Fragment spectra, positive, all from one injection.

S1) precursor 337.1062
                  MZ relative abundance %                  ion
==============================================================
             323.108                   12
             305.099                    6
             201.072                    4             C16H9+
             191.083                    5
             189.071                  100             C15H9+
             174.060                    5
             164.073                    3
             163.089                   11
             160.044                   32
             143.065                    8
             136.077                    5
             133.031                    5
             128.054                    7
             126.039                    6
             122.061                    6
             114.038                   11
             107.050                   37             C7H7O+
Tentatively Diethylene glycol dibenzoate, O=C(OCCOCCOC(=O)c1ccccc1)c1ccccc1 or a related isomer (C18H18O5, [M+Na]+). This ion alone may not settle the call. Elutes at 50 s.

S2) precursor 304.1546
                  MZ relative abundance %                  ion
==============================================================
             302.199                   19
             245.102                    7
             245.034                    6
             234.067                    7
             227.094                    9          C11H15O5+
             225.115                   11
             219.018                    7
             216.057                   10
             206.069                    6          C7H12NO6+
             189.042                    9
             171.036                    7
             152.038                    7
             145.063                   17
             144.103                   16          C7H14NO2+
             143.120                   12
             143.071                   30           C7H11O3+
             137.059                    7
             132.103                   20          C6H14NO2+
             132.050                    6
             130.052                    7           C5H8NO3+
             125.061                   45            C7H9O2+
             115.077                   10           C6H11O2+
              97.065                   10             C6H9O+
              95.087                   19             C7H11+
              86.096                   19
              85.029                  100            C4H5O2+
              84.047                    9
              81.071                    8              C6H9+
Best ion formula, uncertain: C12H22N3O6+. Elutes at 59 s.

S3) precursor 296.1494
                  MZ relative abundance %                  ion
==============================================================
             296.152                   26 C15H22NO5+ (precursor)
             258.964                   13
             237.079                   21          C12H13O5+
             233.973                   13
             226.035                    7
             215.019                    6
             206.071                    7
             189.044                    6
             181.091                    6
             180.121                    6
             179.121                   10
             179.072                    9          C10H11O3+
             167.005                    7
             151.080                   12
             150.079                  100
             144.103                   17          C7H14NO2+
             137.061                   18            C8H9O2+
             136.051                    8
             129.081                    6
             128.053                   12
             122.062                   15            C7H8NO+
             114.065                   12
             108.049                    6
             107.050                   78             C7H7O+
             101.059                    5
             100.076                   12           C5H10NO+
              86.030                    5
              85.029                   94            C4H5O2+
Ion C15H22NO5+, likely [M+H]+ of C15H21NO5; structure open. Elutes at 50 s.

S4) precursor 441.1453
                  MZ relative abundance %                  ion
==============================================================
             350.091                    7
             349.087                   15       C16H17N2O5S+
             332.057                    6       C11H14N3O7S+
             331.076                    5       C16H15N2O4S+
             323.112                    5
             275.070                   15
             265.085                    6        C12H13N2O5+
             247.076                    6
             245.035                    5         C7H9N4O4S+
             243.048                    5
             241.054                    7
             237.090                   10        C11H13N2O4+
             224.082                    5         C13H10N3O+
             219.078                    5        C11H11N2O3+
             217.064                    6         C11H9N2O3+
             211.059                    8
             190.051                    7          C10H8NO3+
             189.072                    7             C15H9+
             188.072                    9         C11H10NO2+
             171.042                   17          C6H7N2O4+
             162.055                   16
             161.048                    9
             160.044                  100         C6H10NO2S+
             143.047                   14          C5H7N2O3+
             134.062                    9            C8H8NO+
             131.047                   10          C4H7N2O3+
             114.037                   17            C5H8NS+
             107.049                    7
Best ion formula, uncertain: C18H25N4O7S+. Elutes at 55 s.
Ranked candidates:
CC1(C)SC(C(NC(=O)C(N)c2ccc(O)cc2)C(=O)NCC(=O)O)NC1C(=O)O as [M+H]+ (in silico): 6%
CC1(C)SC2C(NC(=O)C(NCC(=O)O)c3ccc(O)cc3)C(=O)N2C1C(=O)O as [M+NH4]+ (in silico): 5%
CC1(C)SC2C(NC(=O)C(NC(=O)CO)c3ccc(O)cc3)C(=O)N2C1C(=O)O as [M+NH4]+ (in silico): 3%
not listed: 86%

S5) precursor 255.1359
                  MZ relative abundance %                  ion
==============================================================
             195.116                    4
             192.104                    4
             176.110                    6          C11H14NO+
             175.125                   28          C11H15N2+
             163.123                    6          C10H15N2+
             158.098                    9           C11H12N+
             150.092                   10           C9H12NO+
             149.116                    7
             148.114                  100           C10H14N+
             147.100                    4
             146.097                    9           C10H12N+
             143.074                    4
             134.098                   12            C9H12N+
             133.090                   11           C9H11N+•
             132.082                    9            C9H10N+
             130.050                    3
             122.061                    4            C7H8NO+
             122.034                    4
             121.029                   45            C7H5O2+
             120.080                    9
              96.082                    5            C6H10N+
              94.066                    7             C6H8N+
              84.081                   19            C5H10N+
              82.066                    3
Ion C12H19N2O4+, likely [M+H]+ of C12H18N2O4; structure open. Elutes at 44 s.
Ranked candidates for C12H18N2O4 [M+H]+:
pyrraline, NC(CCCCn1c(C=O)ccc1CO)C(=O)O: 30%
not listed: 70%

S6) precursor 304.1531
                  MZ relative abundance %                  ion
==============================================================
             302.198                   39
             225.114                   12
             221.035                   11
             203.026                    9
             189.124                    9         C8H17N2O3+
             189.046                   10
             173.055                    8
             171.037                   11
             145.062                   31          C5H9N2O3+
             144.104                   24
             143.120                   27          C7H15N2O+
             143.071                   16           C7H11O3+
             132.102                   55          C6H14NO2+
             129.057                    9            C6H9O3+
             128.037                   14
             127.053                   11
             125.061                   34            C7H9O2+
             113.060                    7            C6H9O2+
             107.051                    8             C7H7O+
             103.037                    7
             102.091                   14
              99.081                    8            C6H11O+
              99.057                    8           C4H7N2O+
              95.086                   20             C7H11+
              86.097                   55            C5H12N+
              86.033                   11
              85.029                  100            C4H5O2+
              81.070                   15              C6H9+
Ion C12H22N3O6+, likely [M+H]+ of C12H21N3O6; structure open. Elutes at 50 s.

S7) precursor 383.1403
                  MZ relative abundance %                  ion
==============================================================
             350.096                    3
             349.084                   11
             275.070                    6        C13H11N2O5+
             253.076                    8
             252.075                   75
             234.065                   15       C11H10N2O4+•
             217.061                    8
             207.112                    3
             207.076                    7         C5H11N4O5+
             206.068                    6
             192.054                   12         C9H8N2O3+•
             190.055                    4
             189.070                   11        C7H13N2O2S+
             188.059                    8
             179.084                   17         C9H11N2O2+
             162.078                   12          C6H12NO4+
             162.056                    9           C9H8NO2+
             161.046                    7
             160.045                  100         C6H10NO2S+
             136.065                   11          C7H8N2O+•
             134.061                   11            C8H8NO+
             114.038                   25            C5H8NS+
             107.051                    6             C7H7O+
Tentatively Amoxicillin, CC1(C)SC2C(NC(=O)C(N)c3ccc(O)cc3)C(=O)N2C1C(=O)O or a related isomer (C16H19N3O5S, [M+NH4]+). Elutes at 42 s.
Ranked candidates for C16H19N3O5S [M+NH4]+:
Amoxicillin, CC1(C)SC2C(NC(=O)C(N)c3ccc(O)cc3)C(=O)N2C1C(=O)O: 59%
amoxicillin diketopiperazine, CC1(C)SC(C2NC(=O)C(c3ccc(O)cc3)NC2=O)NC1C(=O)O: 5%
not listed: 36%

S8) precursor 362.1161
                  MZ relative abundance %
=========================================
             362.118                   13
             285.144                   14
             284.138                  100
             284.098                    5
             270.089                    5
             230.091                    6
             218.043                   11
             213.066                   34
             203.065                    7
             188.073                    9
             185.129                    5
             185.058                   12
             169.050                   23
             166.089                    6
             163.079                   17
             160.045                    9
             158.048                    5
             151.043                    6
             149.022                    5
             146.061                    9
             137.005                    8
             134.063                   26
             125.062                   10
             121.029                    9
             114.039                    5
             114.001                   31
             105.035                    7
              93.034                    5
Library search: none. No confident formula. Small ions: 166.089 C9H12NO2+, 125.062 C7H9O2+. Elutes at 46 s.

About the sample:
Organism: Homo sapiens
MS platform: impact
Study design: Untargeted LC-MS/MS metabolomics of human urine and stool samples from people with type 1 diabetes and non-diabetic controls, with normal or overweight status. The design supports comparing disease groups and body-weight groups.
Material: Urine
Method: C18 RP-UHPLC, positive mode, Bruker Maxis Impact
Clinical group: type 1 diabetes
Title: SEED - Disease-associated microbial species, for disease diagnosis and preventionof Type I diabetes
